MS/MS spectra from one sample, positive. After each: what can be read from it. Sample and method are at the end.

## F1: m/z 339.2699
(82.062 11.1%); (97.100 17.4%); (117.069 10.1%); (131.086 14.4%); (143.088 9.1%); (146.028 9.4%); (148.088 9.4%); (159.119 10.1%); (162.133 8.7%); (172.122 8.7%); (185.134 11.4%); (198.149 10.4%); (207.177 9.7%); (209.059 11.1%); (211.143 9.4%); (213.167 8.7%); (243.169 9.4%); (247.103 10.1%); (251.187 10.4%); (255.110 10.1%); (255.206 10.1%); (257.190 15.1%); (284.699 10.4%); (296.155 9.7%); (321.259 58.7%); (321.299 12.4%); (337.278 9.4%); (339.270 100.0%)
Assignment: Losses from the precursor: H2O to 321.259. Small ions: 131.086 C10H11+. No confident formula. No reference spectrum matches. Elutes at 4.5 min.

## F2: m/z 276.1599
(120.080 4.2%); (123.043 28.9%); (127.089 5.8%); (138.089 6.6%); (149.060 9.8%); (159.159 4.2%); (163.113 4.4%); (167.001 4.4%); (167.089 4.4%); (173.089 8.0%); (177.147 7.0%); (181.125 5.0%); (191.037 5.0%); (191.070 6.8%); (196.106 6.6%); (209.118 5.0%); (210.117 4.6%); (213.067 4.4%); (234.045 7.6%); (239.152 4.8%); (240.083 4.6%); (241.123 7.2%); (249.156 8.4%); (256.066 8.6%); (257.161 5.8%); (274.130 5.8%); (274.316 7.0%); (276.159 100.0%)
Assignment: Composition C16H22NO3+; not identified further. A better scan would help confirm this. Elutes at 3.8 min.

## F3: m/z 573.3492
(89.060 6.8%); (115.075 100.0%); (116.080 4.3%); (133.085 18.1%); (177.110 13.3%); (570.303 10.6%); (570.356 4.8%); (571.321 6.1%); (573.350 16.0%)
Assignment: Best ion formula, uncertain: C26H53O13+. Elutes at 3.8 min.
Chance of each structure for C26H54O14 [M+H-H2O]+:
  HO-PEG13-OH, OCCOCCOCCOCCOCCOCCOCCOCCOCCOCCOCCOCCOCCO: 23%
  none of these: 77%
Fragment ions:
  573.350 precursor
  133.085 C6H13O3+
  115.075 C6H11O2+
  89.060 C4H9O2+

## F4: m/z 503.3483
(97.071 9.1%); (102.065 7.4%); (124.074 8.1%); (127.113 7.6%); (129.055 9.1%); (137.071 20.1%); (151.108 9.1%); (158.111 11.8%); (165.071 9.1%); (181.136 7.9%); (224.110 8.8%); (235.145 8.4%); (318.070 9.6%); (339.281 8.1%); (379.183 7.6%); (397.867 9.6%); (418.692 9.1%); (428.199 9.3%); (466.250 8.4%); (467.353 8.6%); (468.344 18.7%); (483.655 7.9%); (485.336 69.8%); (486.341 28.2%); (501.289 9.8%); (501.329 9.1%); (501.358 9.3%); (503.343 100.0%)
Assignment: Small ions: 151.108 C5H15N2O3+, 137.071 C7H9N2O+, 129.055 C6H9O3+. No confident formula. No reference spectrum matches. Elutes at 4.5 min.

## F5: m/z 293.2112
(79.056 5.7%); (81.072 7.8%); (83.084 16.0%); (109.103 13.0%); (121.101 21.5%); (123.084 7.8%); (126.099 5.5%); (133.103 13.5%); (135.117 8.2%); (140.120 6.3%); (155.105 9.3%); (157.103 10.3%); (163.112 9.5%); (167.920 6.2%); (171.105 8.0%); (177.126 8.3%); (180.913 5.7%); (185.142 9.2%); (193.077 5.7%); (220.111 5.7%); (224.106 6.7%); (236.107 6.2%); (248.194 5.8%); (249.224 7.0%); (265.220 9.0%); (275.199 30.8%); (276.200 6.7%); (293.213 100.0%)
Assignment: Composition C18H29O3+; not identified further. Elutes at 4.1 min.

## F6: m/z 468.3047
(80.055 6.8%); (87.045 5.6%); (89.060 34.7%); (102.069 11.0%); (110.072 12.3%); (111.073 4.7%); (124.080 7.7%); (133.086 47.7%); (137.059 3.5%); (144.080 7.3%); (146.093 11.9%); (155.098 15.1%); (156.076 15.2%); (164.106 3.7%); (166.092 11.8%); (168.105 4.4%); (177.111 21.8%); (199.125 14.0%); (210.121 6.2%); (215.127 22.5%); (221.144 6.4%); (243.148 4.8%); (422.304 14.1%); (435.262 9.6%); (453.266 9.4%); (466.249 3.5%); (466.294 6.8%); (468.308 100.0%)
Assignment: Best ion formula, uncertain: C26H43O7+. The selected precursor is its M+1 isotope peak. Elutes at 3.7 min.

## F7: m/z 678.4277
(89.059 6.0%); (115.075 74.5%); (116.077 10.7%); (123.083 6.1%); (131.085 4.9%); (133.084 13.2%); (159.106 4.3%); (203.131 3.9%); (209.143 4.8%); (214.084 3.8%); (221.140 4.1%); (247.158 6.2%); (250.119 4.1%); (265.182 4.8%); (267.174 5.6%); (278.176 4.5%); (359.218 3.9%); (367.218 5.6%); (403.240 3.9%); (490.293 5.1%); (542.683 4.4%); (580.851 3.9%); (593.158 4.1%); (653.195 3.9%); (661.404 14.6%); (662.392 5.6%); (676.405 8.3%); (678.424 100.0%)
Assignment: Best ion formula, uncertain: C30H64NO15+. Elutes at 3.9 min.
Fragment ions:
  678.424 precursor
  278.176 C16H24NO3+
  267.174 C19H23O+
  131.085 C10H11+
  115.075 C6H11O2+
  89.059 C4H9O2+

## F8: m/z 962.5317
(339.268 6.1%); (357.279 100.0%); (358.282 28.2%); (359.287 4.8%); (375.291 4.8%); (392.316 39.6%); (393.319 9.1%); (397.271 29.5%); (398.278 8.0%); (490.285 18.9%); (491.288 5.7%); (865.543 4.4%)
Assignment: Best ion formula, uncertain: C48H84NO14S2+. Another ion of the same compound would help confirm this. Elutes at 4.4 min.
Fragment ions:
  392.316 C24H42NO3+
  375.291 C24H39O3+
  357.279 C24H37O2+
  339.268 C24H35O+

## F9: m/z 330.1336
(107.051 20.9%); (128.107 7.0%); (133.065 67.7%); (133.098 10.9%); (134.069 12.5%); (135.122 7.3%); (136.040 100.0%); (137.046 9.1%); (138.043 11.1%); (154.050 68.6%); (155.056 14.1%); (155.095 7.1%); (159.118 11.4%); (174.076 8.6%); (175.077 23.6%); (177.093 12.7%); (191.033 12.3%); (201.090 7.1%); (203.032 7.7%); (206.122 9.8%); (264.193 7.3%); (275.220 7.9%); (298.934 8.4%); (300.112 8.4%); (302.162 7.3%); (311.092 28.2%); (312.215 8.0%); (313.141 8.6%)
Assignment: C18H20NO5+; most likely C18H19NO5 as [M+H]+. No structure assigned. Elutes at 3.8 min.
Fragment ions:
  191.033 C10H7O4+
  174.076 C7H12NO4+
  159.118 C12H15+
  154.050 C7H8NO3+
  136.040 C7H6NO2+
  133.065 C9H9O+
  128.107 C7H14NO+

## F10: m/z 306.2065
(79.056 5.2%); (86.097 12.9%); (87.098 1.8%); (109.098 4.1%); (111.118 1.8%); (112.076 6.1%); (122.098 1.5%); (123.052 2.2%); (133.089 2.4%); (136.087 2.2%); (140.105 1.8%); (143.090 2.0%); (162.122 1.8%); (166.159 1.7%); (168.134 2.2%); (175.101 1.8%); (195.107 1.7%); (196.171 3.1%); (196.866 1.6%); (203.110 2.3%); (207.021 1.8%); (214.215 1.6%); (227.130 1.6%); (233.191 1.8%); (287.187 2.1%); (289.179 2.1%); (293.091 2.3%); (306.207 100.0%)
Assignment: Best ion formula, uncertain: C18H28NO3+. Elutes at 4.5 min.

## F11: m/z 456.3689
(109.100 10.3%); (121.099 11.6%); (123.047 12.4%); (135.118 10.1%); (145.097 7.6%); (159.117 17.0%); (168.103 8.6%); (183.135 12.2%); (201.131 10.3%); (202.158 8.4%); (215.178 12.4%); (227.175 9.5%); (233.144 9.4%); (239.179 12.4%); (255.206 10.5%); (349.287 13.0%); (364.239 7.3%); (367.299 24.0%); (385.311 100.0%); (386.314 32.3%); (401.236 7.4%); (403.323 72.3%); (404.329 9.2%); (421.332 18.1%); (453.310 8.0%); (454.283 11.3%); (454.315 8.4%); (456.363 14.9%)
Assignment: C26H50NO5+; most likely C26H46O5 as [M+NH4]+. No structure assigned. Elutes at 4.6 min.

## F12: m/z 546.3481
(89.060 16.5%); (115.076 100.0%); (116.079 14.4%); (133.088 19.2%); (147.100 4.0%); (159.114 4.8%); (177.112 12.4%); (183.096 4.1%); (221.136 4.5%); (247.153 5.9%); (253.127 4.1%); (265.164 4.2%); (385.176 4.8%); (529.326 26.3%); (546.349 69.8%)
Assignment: Best ion formula, uncertain: C24H52NO12+. A better scan would help confirm this. Elutes at 3.7 min.
Fragment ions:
  546.349 precursor
  253.127 C10H21O7+
  247.153 C12H23O5+
  177.112 C8H17O4+
  133.088 C9H11N+•
  115.076 C6H11O2+
  89.060 C4H9O2+

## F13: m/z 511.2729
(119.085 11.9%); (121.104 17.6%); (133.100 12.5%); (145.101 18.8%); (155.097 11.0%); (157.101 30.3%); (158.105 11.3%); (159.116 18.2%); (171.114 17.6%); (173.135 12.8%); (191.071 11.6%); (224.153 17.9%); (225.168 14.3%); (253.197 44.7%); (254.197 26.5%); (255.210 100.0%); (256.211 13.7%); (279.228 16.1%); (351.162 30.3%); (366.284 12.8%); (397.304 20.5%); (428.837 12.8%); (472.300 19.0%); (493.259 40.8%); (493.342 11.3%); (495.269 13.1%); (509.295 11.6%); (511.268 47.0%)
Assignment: Best ion formula, uncertain: C27H43O7S+. Elutes at 4.7 min.

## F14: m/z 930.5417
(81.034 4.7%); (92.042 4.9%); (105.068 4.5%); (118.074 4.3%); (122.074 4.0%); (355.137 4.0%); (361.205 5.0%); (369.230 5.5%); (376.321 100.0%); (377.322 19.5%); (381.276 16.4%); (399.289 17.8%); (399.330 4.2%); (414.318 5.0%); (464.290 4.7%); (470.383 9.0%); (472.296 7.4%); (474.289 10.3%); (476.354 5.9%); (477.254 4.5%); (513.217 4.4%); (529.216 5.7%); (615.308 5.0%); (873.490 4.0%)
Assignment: Best ion formula, uncertain: C47H80NO17+. Elutes at 4.8 min.
Fragment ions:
  513.217 C21H37O14+
  477.254 C19H41O13+
  476.354 C32H46NO2+
  470.383 C27H52NO5+
  399.289 C26H39O3+
  376.321 C24H42NO2+
  81.034 C5H5O+

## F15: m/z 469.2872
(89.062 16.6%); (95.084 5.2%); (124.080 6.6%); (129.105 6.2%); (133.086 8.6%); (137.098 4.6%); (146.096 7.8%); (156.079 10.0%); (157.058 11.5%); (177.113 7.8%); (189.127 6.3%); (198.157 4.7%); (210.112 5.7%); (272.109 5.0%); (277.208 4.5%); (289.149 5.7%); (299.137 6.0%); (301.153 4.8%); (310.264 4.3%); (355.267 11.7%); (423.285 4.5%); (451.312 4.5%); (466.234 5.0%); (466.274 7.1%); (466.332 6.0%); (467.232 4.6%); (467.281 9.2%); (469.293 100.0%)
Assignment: Small ions: 146.096 C10H12N+, 133.086 C6H13O3+. Commonly read as 133.086 (polyethylene glycol unit), though other structures fit. No confident formula. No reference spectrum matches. Elutes at 4.0 min.

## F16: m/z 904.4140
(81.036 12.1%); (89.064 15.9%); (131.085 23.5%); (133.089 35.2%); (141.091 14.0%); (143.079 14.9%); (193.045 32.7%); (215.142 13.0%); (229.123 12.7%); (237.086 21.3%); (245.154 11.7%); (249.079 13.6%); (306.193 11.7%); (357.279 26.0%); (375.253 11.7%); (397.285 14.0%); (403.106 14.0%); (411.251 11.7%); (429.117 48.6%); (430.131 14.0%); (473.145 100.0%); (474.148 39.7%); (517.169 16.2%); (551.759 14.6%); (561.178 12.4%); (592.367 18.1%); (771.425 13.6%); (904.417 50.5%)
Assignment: Small ions: 141.091 C8H13O2+, 131.085 C10H11+. No confident formula. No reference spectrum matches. Elutes at 4.4 min.

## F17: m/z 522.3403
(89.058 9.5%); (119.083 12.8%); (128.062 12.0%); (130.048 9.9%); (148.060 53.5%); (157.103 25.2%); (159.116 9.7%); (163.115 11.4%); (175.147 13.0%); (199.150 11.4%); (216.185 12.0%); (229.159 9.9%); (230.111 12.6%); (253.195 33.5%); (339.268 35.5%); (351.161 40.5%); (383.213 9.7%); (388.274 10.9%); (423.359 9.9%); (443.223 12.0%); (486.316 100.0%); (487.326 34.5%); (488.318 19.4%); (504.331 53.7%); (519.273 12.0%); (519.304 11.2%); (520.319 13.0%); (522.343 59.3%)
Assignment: Best ion formula, uncertain: C27H49NNaO7+. Elutes at 4.7 min.
Fragment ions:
  522.343 precursor
  504.331 C27H47NNaO6+ loss of H2O
  339.268 C24H35O+
  253.195 C19H25+
  229.159 C16H21O+
  159.116 C12H15+
  148.060 C5H10NO4+
  130.048 C3H9NNaO3+
  128.062 C10H8+•

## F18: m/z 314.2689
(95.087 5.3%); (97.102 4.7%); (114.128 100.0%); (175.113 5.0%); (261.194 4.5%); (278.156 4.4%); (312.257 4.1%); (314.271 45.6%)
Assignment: C18H36NO3+; most likely C18H35NO3 as [M+H]+. No structure assigned. Elutes at 4.3 min.
Fragment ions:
  314.271 precursor
  114.128 C7H16N+
  97.102 C7H13+

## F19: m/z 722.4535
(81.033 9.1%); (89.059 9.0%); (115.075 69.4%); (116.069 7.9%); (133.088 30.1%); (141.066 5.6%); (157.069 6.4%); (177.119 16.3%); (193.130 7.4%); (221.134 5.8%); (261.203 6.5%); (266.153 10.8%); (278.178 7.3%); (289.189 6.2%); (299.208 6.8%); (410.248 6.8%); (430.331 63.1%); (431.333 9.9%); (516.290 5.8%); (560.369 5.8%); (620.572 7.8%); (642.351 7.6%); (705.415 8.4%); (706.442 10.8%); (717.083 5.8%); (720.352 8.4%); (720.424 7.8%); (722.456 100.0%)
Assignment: Small ions: 141.066 C6H9N2O2+. No confident formula. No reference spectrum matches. Elutes at 3.9 min.

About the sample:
Species: Homo sapiens
Acquired on: maXis impact HD
This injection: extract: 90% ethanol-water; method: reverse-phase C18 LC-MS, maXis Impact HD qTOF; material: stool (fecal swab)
Project: American Gut Phase 1 - Metabolomics
Tags: human, stool, fecal, metabolome
